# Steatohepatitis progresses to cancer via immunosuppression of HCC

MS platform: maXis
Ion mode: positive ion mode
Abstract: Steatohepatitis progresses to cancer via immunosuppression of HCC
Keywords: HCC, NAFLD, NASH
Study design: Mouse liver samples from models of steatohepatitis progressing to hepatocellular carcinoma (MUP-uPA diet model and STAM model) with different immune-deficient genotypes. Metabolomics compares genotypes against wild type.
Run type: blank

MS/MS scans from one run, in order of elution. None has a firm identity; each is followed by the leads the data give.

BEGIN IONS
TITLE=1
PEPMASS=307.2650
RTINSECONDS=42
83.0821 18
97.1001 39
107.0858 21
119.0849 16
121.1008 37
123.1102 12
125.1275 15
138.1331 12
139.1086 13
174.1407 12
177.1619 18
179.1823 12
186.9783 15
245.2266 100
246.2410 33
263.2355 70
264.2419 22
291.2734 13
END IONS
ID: Best ion formula, uncertain: C20H35O2+. Estimated probability 0.84.
Peak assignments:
- 263.2355: C18H31O+ (C2H4O lost)
- 245.2266: C18H29+ (C2H6O2 lost)
- 177.1619: C13H21+
- 121.1008: C9H13+
- 119.0849: C9H11+
- 107.0858: C8H11+
- 97.1001: C7H13+

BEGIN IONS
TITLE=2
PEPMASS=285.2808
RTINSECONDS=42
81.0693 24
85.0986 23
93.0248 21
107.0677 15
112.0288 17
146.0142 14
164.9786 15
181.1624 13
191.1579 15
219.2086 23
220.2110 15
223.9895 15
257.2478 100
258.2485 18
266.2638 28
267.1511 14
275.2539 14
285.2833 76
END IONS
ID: Losses from the precursor: C2H4 to 257.2478. Ranked ion formulas (unconfirmed): C18H37O2+ (27% of fragment height). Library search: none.

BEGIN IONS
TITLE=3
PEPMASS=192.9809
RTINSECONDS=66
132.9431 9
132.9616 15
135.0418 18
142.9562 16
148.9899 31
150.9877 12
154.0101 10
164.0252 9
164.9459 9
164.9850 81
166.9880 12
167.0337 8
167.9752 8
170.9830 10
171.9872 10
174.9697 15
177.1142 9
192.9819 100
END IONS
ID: Losses from the precursor: H2O to 174.9697, CO to 164.9850, CO2 to 148.9899. Ranked ion formulas (unconfirmed): C6H7ClO3P+ (34% of fragment height). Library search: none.
